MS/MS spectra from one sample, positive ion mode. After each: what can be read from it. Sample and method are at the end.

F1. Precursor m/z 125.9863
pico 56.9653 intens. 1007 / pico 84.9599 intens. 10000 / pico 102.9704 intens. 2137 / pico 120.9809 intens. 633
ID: Reads as calcium adduct ion (CaC3H4NO2+). Elutes at 262 s.

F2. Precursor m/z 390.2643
pico 55.0547 intens. 184 "C4H7+" / pico 59.0494 intens. 93 "C3H7O+" / pico 83.0496 intens. 168 "C5H7O+" / pico 101.0597 intens. 380 "C5H9O2+" / pico 101.9454 intens. 99 / pico 244.2079 intens. 130 / pico 272.2008 intens. 1614 "C18H26NO+" / pico 273.2025 intens. 165
pico 290.2116 intens. 1088 "C18H28NO2+" / pico 291.2158 intens. 177 / pico 349.8482 intens. 102 / pico 353.7277 intens. 102 / pico 362.7764 intens. 113 / pico 390.2643 intens. 10000 "C23H36NO4+ (precursor)"
ID: Ion formula C23H36NO4+; adduct and structure open. This scan alone may not settle the call. Elutes at 252 s.

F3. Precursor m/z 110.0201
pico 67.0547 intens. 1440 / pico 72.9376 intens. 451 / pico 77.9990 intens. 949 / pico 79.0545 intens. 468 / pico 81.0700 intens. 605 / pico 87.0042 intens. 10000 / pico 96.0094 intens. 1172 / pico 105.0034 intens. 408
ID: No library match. Formula: undetermined. Elutes at 267 s.

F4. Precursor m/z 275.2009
pico 55.0548 intens. 950 "C4H7+" / pico 67.0545 intens. 738 "C5H7+" / pico 79.0545 intens. 1061 "C6H7+" / pico 81.0701 intens. 1715 "C6H9+" / pico 91.0544 intens. 1466 "C7H7+" / pico 93.0699 intens. 1079 "C7H9+" / pico 95.0858 intens. 1136 "C7H11+" / pico 105.0701 intens. 2262 "C8H9+"
pico 107.0857 intens. 800 "C8H11+" / pico 117.0700 intens. 677 "C9H9+" / pico 119.0856 intens. 2057 "C9H11+" / pico 121.1012 intens. 1438 "C9H13+" / pico 122.0965 intens. 1945 / pico 131.0858 intens. 1338 "C10H11+" / pico 133.1011 intens. 3462 "C10H13+" / pico 135.0803 intens. 647 "C9H11O+"
pico 145.1017 intens. 1241 "C11H13+" / pico 147.1169 intens. 2087 "C11H15+" / pico 149.0959 intens. 757 "C10H13O+" / pico 150.0917 intens. 9316 / pico 159.1169 intens. 1146 "C12H15+" / pico 161.1333 intens. 776 "C12H17+" / pico 163.1122 intens. 582 "C11H15O+" / pico 183.1171 intens. 685
pico 202.0443 intens. 618 / pico 257.1900 intens. 781 "C18H25O+ (H2O lost)" / pico 265.1405 intens. 699 / pico 275.2012 intens. 10000 "C18H27O2+ (precursor)"
ID: Ion formula C18H27O2+; adduct and structure open. Elutes at 263 s.

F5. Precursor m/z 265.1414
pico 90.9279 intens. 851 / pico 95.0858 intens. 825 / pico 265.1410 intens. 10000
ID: Best ion formula, uncertain: C13H22NaO4+. This scan alone may not settle the call. Elutes at 250 s.

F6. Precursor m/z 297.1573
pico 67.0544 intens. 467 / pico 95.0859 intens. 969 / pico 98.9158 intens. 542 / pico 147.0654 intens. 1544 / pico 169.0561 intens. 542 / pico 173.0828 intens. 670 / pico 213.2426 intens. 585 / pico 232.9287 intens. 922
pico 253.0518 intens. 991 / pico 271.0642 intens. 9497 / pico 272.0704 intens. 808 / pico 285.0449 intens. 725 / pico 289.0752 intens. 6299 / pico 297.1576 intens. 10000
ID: Reads as magnesium adduct ion (MgC9H27N3O4S+). Elutes at 262 s.

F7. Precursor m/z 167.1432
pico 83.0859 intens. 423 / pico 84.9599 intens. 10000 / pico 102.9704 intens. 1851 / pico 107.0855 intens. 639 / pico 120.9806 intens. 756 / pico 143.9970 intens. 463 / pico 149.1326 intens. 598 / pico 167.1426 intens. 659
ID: Ion formula C11H19O+; adduct and structure open. Some main peaks are unassigned, so the spectrum may be mixed. Elutes at 254 s.

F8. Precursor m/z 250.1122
pico 69.0703 intens. 1401 "C5H9+" / pico 95.0853 intens. 597 "C7H11+" / pico 182.0498 intens. 10000 "C6H8N5S+ (C5H8 lost)" / pico 193.0836 intens. 551 / pico 193.1463 intens. 450 / pico 194.0499 intens. 1461 "C7H8N5S+ (C4H8 lost)" / pico 215.1972 intens. 465 / pico 250.1123 intens. 4590 "C11H16N5S+ (precursor)"
ID: [M+H]+ of C11H15N5S; best candidate, uncertain: N-(3-methylbut-2-enyl)-2-methylsulfanyl-7H-purin-6-amine, CSc1nc(NCC=C(C)C)c2[nH]cnc2n1. Elutes at 251 s.
Ranked candidates for C11H15N5S [M+H]+: N-(3-methylbut-2-enyl)-2-methylsulfanyl-7H-purin-6-amine, CSc1nc(NCC=C(C)C)c2[nH]cnc2n1, p=0.60; something else, p=0.40

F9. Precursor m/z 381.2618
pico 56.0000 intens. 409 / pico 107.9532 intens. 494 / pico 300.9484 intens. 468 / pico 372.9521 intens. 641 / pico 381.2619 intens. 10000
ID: Best ion formula, uncertain: C20H38NaO5+. This scan alone may not settle the call. Elutes at 262 s.

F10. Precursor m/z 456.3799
pico 72.0811 intens. 566 "C4H10N+" / pico 100.0758 intens. 985 "C5H10NO+" / pico 112.1117 intens. 473 "C7H14N+" / pico 142.1228 intens. 1533 "C8H16NO+" / pico 164.1545 intens. 602 / pico 230.1875 intens. 576 / pico 298.2383 intens. 10000 "C17H32NO3+" / pico 316.0458 intens. 588
pico 439.3539 intens. 3611 "C25H47N2O4+ (NH3 lost)" / pico 456.3801 intens. 8774 "C25H50N3O4+ (precursor)"
ID: C25H50N3O4+; most likely C25H49N3O4 as [M+H]+. No structure assigned. Likely class: Fatty Acyls. This scan alone may not settle the call. Elutes at 259 s.

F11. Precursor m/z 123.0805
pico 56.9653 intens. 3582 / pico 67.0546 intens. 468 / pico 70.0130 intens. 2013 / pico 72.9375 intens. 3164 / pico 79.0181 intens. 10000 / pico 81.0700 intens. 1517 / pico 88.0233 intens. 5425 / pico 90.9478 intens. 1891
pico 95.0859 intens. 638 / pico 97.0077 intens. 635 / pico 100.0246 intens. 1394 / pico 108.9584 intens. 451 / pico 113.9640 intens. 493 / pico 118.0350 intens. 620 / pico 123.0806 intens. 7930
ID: C8H11O+; most likely C8H10O as [M+H]+. No structure assigned. Elutes at 266 s.

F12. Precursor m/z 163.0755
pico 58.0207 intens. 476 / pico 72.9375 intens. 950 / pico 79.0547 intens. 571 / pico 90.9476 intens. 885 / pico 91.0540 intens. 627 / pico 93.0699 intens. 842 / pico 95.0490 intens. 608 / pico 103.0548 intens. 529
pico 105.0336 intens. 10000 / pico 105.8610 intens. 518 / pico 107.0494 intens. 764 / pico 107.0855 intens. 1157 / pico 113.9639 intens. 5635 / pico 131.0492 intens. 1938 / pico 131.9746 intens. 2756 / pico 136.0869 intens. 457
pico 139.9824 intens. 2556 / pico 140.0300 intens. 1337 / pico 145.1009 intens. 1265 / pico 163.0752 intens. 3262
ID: Ion formula C10H11O2+; adduct and structure open. This scan alone may not settle the call. Elutes at 258 s.

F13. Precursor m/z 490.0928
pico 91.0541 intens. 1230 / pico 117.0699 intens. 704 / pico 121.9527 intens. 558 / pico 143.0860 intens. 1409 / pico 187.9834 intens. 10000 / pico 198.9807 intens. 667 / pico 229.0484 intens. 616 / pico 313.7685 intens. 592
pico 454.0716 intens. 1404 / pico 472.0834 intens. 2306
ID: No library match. Formula: undetermined. Mass differences fit H2O to 472.0834, 2 H2O to 454.0716. By mass alone: 143.0860 C11H11+, 117.0699 C9H9+, 91.0541 C7H7+. Elutes at 267 s.

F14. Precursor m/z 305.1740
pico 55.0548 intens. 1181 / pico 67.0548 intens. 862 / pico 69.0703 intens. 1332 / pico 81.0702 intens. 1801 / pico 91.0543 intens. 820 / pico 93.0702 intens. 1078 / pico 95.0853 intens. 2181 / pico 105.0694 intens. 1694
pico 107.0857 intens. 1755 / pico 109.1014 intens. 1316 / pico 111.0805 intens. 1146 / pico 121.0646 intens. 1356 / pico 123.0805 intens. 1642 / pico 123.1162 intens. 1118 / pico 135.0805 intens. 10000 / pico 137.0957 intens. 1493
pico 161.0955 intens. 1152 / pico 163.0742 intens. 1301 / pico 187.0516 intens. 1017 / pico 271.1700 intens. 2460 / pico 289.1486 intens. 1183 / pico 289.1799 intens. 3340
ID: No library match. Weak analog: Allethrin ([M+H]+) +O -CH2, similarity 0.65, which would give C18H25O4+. Formula candidates: C18H25O4+, score 0.25. By mass alone: 135.0805 C9H11O+, 123.0805 C8H11O+, 121.0646 C8H9O+, 111.0805 C7H11O+, 109.1014 C8H13+, 107.0857 C8H11+, 105.0694 C8H9+, 95.0853 C7H11+, 93.0702 C7H9+, 91.0543 C7H7+, 81.0702 C6H9+, 69.0703 C5H9+, 67.0548 C5H7+, 55.0548 C4H7+. Elutes at 248 s.

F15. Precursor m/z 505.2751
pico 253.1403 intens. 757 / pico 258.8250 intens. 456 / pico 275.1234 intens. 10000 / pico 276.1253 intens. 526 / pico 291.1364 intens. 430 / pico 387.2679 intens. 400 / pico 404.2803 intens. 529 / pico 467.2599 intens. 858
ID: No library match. Formula candidates: C23H41N2O10+, score 0.16. Elutes at 271 s.

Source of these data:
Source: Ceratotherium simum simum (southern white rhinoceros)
Mass spectrometer: Q Exactive
Health: healthy
Sex: female
Method: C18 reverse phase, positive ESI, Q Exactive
Setting: zoo
Material: feces
Extract: methanol-water (1:1)
Latitude and longitude as deposited: 32.88 N, 117.23 W
Dataset: SD Zoo - Rhino fecal samples 2019
Tags: Rhino, fecal
